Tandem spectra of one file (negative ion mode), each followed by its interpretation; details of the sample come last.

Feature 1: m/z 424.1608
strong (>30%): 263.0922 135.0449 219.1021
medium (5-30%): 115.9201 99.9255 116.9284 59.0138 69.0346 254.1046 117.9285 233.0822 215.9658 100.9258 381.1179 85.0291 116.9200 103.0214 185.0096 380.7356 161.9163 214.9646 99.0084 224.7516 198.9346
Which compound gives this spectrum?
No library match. Ranked ion formulas (unconfirmed): C20H26NO9-, score 0.80. The first would be C20H27NO9 as [M-H]-. Under C20H26NO9-: assigned ions: 381.1179 C18H21O9-, 263.0922 C14H15O5-, 233.0822 C13H13O4-, 219.1021 C13H15O3-, 185.0096 C7H5O6-, 135.0449 C8H7O2-, 99.0084 C4H3O3-, 85.0291 C4H5O2-, 69.0346 C4H5O-, 59.0138 C2H3O2-.

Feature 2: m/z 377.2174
strong (>30%): 59.0137 [C2H3O2-]
medium (5-30%): 85.0294 [C4H5O2-] 333.0976 69.0345 [C4H5O-] 259.0616 71.0136 [C3H3O2-] 315.0886 285.0404 191.0193 [C6H7O7-] 185.0085 [C7H5O6-] 99.0084 [C4H3O3-]
weak (<5%): 247.0971 147.0296 [C5H7O5-] 57.0345 [C3H5O-] 101.0239 [C4H5O3-] 113.0240 300.0634 244.0381 289.1084 73.0292 129.0189 243.0308 222.9091 299.0530 215.0703
What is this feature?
C18H33O8-; most likely C18H34O8 as [M-H]-. No structure assigned. (p = 0.79).

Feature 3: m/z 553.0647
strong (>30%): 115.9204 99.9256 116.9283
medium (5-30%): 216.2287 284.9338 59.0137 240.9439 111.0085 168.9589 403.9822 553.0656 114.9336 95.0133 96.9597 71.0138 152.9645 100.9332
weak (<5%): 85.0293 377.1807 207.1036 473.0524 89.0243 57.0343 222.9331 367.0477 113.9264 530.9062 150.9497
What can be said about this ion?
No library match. Formula: undetermined. By mass alone: 111.0085 C5H3O3-, 95.0133 C5H3O2-, 71.0138 C3H3O2-, 59.0137 C2H3O2-.

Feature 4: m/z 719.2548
strong (>30%): 161.0239 [C9H5O3-] 216.2676 179.0346 [C9H7O4-] 133.0292 [C8H5O2-] 135.0452 [C8H7O2-]
medium (5-30%): 216.2426 113.0244 [C5H5O3-] 681.8615 303.8257
What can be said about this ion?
Best ion formula, uncertain: C35H43O16-. (p = 0.76).

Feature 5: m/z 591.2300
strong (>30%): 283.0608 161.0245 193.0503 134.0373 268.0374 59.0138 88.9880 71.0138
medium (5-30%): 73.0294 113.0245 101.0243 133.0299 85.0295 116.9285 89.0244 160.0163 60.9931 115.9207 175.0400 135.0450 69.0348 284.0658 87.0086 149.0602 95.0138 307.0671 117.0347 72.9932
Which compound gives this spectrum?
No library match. Ranked ion formulas (unconfirmed): C26H39O15-, score 0.41; C27H35N4O11-, score 0.13. By mass alone: 113.0245 C5H5O3-, 101.0243 C4H5O3-, 95.0138 C5H3O2-, 89.0244 C3H5O3-, 87.0086 C3H3O3-, 85.0295 C4H5O2-, 73.0294 C3H5O2-, 72.9932 C2HO3-, 71.0138 C3H3O2-, 69.0348 C4H5O-, 59.0138 C2H3O2-.

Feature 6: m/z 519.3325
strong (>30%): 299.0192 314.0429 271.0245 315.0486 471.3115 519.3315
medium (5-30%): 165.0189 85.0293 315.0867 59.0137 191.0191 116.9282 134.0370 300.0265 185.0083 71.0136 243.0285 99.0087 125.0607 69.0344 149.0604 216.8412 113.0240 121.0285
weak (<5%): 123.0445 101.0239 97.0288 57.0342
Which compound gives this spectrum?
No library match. Formula: undetermined. By mass alone: 125.0607 C7H9O2-, 113.0240 C5H5O3-, 99.0087 C4H3O3-, 85.0293 C4H5O2-, 71.0136 C3H3O2-, 69.0344 C4H5O-, 59.0137 C2H3O2-.

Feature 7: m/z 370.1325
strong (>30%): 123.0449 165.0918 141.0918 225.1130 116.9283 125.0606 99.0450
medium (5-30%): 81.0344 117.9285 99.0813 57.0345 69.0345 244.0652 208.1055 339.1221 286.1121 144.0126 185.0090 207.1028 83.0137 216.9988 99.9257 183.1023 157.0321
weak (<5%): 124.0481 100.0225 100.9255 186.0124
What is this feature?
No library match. Ranked ion formulas (unconfirmed): C17H24NO6S-, score 0.85. The first would be C17H25NO6S as [M-H]-. Under C17H24NO6S-: fragment formulas: 286.1121 C13H20NO4S-, 244.0652 C10H14NO4S-, 225.1130 C12H17O4-, 207.1028 C12H15O3-, 185.0090 C7H5O6-, 183.1023 C10H15O3-, 165.0918 C10H13O2-, 157.0321 C7H9O2S-, 144.0126 C5H6NO2S-, 141.0918 C8H13O2-, 125.0606 C7H9O2-, 123.0449 C7H7O2-, 100.0225 C4H6NS-, 99.0813 C6H11O-, 99.0450 C5H7O2-, 83.0137 C4H3O2-, 81.0344 C5H5O-, 69.0345 C4H5O-, 57.0345 C3H5O-.

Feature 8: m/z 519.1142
strong (>30%): 299.0192 314.0428 [C16H10O7-•] 271.0244 519.1144 [C24H23O13- (precursor)] 315.0504 [C16H11O7-]
medium (5-30%): 116.9285 165.0191 [C8H5O4-] 300.0258 99.9258 243.0296 [C13H7O5-] 85.0294 [C4H5O2-]
weak (<5%): 227.0348 [C13H7O4-] 477.1037 [C22H21O12-] 199.0395 121.0295 115.9209 272.0286 501.0480 109.0294 255.0292 383.1131 285.0412 59.0138 269.0457 254.0227 191.0190
Which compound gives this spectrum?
Tentatively isorhamnetin 3-(6''-acetylgalactoside), COc1cc(-c2oc3cc(O)cc(O)c3c(=O)c2OC2OC(COC(C)=O)C(O)C(O)C2O)ccc1O or a related isomer (C24H24O13, [M-H]-). Class: Flavonoids. (p = 0.52).
Chance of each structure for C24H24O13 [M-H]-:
  isorhamnetin 3-(6''-acetylgalactoside), COc1cc(-c2oc3cc(O)cc(O)c3c(=O)c2OC2OC(COC(C)=O)C(O)C(O)C2O)ccc1O 0.19
  other 0.81

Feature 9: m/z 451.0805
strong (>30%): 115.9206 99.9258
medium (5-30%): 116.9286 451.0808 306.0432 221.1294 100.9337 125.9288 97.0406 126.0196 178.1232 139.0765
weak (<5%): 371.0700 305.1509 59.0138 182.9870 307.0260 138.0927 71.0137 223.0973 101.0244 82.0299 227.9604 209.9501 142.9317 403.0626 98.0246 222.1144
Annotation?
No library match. Formula: undetermined. By mass alone: 139.0765 C8H11O2-, 126.0196 C5H4NO3-, 97.0406 C4H5N2O-.

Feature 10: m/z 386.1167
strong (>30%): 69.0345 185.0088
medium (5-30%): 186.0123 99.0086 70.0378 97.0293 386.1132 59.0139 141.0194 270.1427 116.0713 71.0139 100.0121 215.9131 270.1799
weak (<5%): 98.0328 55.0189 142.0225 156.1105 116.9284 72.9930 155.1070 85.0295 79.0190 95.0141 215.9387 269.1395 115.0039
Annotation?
C17H21O10-; most likely C17H22O10 as [M-H]-. No structure assigned. The selected precursor is its M+1 isotope peak. (p = 0.91).

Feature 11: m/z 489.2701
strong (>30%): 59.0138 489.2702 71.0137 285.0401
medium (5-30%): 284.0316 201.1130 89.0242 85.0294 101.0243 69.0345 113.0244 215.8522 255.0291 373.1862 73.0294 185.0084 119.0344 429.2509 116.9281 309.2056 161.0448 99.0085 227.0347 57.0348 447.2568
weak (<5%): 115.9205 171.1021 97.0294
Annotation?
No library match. Formula: undetermined. By mass alone: 119.0344 C4H7O4-, 113.0244 C5H5O3-, 101.0243 C4H5O3-, 99.0085 C4H3O3-, 89.0242 C3H5O3-, 85.0294 C4H5O2-, 73.0294 C3H5O2-, 71.0137 C3H3O2-, 69.0345 C4H5O-, 59.0138 C2H3O2-, 57.0348 C3H5O-.

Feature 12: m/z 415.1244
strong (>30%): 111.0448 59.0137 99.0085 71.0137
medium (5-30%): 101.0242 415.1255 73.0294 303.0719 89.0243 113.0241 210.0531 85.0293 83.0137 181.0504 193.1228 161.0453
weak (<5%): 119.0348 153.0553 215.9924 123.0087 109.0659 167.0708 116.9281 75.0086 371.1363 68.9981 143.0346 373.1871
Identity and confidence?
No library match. Ranked ion formulas (unconfirmed): C18H23O11-, score 0.85. The first would be C18H24O11 as [M-H]-. Under C18H23O11-: assigned ions: 303.0719 C12H15O9-, 193.1228 C12H17O2-, 181.0504 C9H9O4-, 161.0453 C6H9O5-, 153.0553 C8H9O3-, 119.0348 C4H7O4-, 113.0241 C5H5O3-, 111.0448 C6H7O2-, 101.0242 C4H5O3-, 99.0085 C4H3O3-, 89.0243 C3H5O3-, 85.0293 C4H5O2-, 83.0137 C4H3O2-, 73.0294 C3H5O2-, 71.0137 C3H3O2-, 59.0137 C2H3O2-.

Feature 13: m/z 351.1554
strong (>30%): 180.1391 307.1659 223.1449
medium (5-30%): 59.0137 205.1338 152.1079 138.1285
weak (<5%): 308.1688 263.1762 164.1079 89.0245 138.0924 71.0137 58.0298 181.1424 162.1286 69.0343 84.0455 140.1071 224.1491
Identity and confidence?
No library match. Ranked ion formulas (unconfirmed): C17H23N2O6-, score 0.67. The first would be C17H24N2O6 as [M-H]-. Under C17H23N2O6-: assigned ions: 307.1659 C16H23N2O4-, 263.1762 C15H23N2O2-, 223.1449 C12H19N2O2-, 205.1338 C12H17N2O-, 180.1391 C11H18NO-, 164.1079 C10H14NO-, 152.1079 C9H14NO-, 138.1285 C9H16N-, 59.0137 C2H3O2-. Mass differences fit CO2 to 307.1659.

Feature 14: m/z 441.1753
strong (>30%): 85.0295 [C4H5O2-] 191.0196 [C6H7O7-] 111.0451 [C6H7O2-]
medium (5-30%): 373.1132 [C16H21O10-] 99.0087 [C4H3O3-] 147.0298 [C5H7O5-] 57.0345 [C3H5O-] 129.0192 [C5H5O4-] 59.0138 [C2H3O2-] 441.1768 [C21H29O10- (precursor)] 71.0139 [C3H3O2-] 353.1395
weak (<5%): 143.0497 75.0089 83.0138 395.0952 261.0615 123.0088 84.0217 173.0088 55.0189 73.0295 101.0245 72.9932 225.0917
Best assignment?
Best ion formula, uncertain: C21H29O10-. (p = 0.61).

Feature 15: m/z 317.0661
strong (>30%): 201.1131 139.0400 [C7H7O3-] 167.0348 [C8H7O4-] 289.0714 [C15H13O6-] 124.0165 [C6H4O3-•] 165.0191 [C8H5O4-] 149.0243 [C8H5O3-] 139.1128 193.0140 [C9H5O5-]
medium (5-30%): 299.0559 [C16H11O6-] 178.9985 123.0452 [C7H7O2-] 195.0297 [C9H7O5-] 152.0114 [C7H4O4-•] 166.0269 [C8H6O4-•] 109.0295 [C6H5O2-] 71.0139 [C3H3O2-] 65.0032 [C4HO-] 191.0349 [C10H7O4-] 115.0034 [C4H3O4-] 151.0036 121.0294 [C7H5O2-] 97.0295 [C5H5O2-] 137.0242 [C7H5O3-] 317.0661 [C16H13O7- (precursor)] 256.0382
weak (<5%): 290.0741 138.0323
Which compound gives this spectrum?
C16H13O7-; most likely C16H14O7 as [M-H]-. No structure assigned. Class: Flavonoids. (p = 0.98).
Chance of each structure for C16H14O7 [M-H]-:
  COc1cc(O)c2c(c1)OC(c1ccc(O)c(O)c1)C(O)C2=O 0.17
  other 0.83

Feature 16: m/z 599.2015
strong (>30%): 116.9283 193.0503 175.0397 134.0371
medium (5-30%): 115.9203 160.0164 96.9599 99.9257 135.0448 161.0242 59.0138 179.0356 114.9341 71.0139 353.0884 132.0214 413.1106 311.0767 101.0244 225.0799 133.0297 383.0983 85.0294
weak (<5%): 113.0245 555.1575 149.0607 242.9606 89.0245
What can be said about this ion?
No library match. Formula: undetermined. By mass alone: 101.0244 C4H5O3-, 85.0294 C4H5O2-, 71.0139 C3H3O2-, 59.0138 C2H3O2-.

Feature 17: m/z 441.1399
strong (>30%): 59.0138 [C2H3O2-] 235.0971 [C13H15O4-] 85.0294 [C4H5O2-]
medium (5-30%): 397.1497 [C19H25O9-] 207.1023 [C12H15O3-] 395.1640 69.0346 [C4H5O-] 191.0201 [C6H7O7-] 115.9204 116.9283 123.0450 [C7H7O2-] 71.0138 [C3H3O2-] 185.0092 [C7H5O6-]
weak (<5%): 147.0299 [C5H7O5-] 57.0345 [C3H5O-] 89.0240 [C3H5O3-] 211.1342 68.9981 99.0086 99.9256 353.1390 129.0191 149.0239 113.9261 209.0294 151.0394 163.1118 97.9308
Annotation?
Best ion formula, uncertain: C20H25O11-. (p = 0.78).

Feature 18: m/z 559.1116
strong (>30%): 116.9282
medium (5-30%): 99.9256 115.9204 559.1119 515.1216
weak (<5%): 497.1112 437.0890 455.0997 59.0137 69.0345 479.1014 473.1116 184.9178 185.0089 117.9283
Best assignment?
Reads as inorganic or metal-containing ion. (p = 0.80).

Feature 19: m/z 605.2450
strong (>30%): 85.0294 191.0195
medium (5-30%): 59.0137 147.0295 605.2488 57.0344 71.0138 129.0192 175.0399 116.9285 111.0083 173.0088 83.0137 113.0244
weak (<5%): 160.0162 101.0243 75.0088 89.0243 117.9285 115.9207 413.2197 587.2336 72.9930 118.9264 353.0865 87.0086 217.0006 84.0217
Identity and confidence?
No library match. Ranked ion formulas (unconfirmed): C27H41O15-, score 0.89. Under C27H41O15-: fragment formulas: 191.0195 C6H7O7-, 175.0399 C10H7O3-, 173.0088 C6H5O6-, 147.0295 C5H7O5-, 129.0192 C5H5O4-, 113.0244 C5H5O3-, 111.0083 C5H3O3-, 101.0243 C4H5O3-, 89.0243 C3H5O3-, 85.0294 C4H5O2-, 83.0137 C4H3O2-, 75.0088 C2H3O3-, 71.0138 C3H3O2-, 59.0137 C2H3O2-, 57.0344 C3H5O-.
